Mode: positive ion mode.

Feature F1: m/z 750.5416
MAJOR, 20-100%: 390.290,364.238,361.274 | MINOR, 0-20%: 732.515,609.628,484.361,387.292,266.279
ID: Tentative composition C43H77NO7P+. Class: Glycerophospholipids. Estimated probability 0.81. Observed at 1222 s.
Fragment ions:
387.292: C28H37N+•
361.274: C23H37O3+

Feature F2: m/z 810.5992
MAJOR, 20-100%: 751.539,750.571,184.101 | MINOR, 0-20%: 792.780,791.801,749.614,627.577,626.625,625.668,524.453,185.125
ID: Tentative composition C46H85NO8P+. Much of the strong signal is not assigned to this ion. Observed at 1260 s.

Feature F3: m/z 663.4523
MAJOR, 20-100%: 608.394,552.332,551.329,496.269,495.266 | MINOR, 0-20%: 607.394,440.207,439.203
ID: Likely Tris(2,4-di-tert-butylphenyl)phosphate, CC(C)(C)c1ccc(OP(=O)(Oc2ccc(C(C)(C)C)cc2C(C)(C)C)Oc2ccc(C(C)(C)C)cc2C(C)(C)C)c(C(C)(C)C)c1 (C42H63O4P, [M+H]+). Observed at 1271 s.

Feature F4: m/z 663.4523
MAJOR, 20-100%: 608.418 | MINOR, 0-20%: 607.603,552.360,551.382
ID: Composition C42H64O4P+; not identified further. A better scan would help confirm this. Observed at 1272 s.

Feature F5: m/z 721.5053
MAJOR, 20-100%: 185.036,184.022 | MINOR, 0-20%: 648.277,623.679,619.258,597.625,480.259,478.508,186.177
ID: Tentative composition C38H73O12+. A better scan would help confirm this. Estimated probability 0.62. Observed at 1279 s.

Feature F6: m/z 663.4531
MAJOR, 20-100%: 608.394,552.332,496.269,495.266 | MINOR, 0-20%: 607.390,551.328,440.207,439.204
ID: Likely Tris(2,4-di-tert-butylphenyl)phosphate, CC(C)(C)c1ccc(OP(=O)(Oc2ccc(C(C)(C)C)cc2C(C)(C)C)Oc2ccc(C(C)(C)C)cc2C(C)(C)C)c(C(C)(C)C)c1 (C42H63O4P, [M+H]+). Observed at 1281 s.

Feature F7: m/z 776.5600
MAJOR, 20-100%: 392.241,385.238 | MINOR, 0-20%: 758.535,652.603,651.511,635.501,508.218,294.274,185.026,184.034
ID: Tentative composition C45H79NO7P+. Observed at 1291 s.

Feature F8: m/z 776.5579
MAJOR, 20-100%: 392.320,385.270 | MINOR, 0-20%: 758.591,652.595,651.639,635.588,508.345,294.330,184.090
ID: Tentative composition C45H79NO7P+. Class: Glycerophospholipids. Estimated probability 0.85. Observed at 1299 s.
Fragment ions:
385.270: C18H42O6P+

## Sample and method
Instrument: LTQ Velos ETD
This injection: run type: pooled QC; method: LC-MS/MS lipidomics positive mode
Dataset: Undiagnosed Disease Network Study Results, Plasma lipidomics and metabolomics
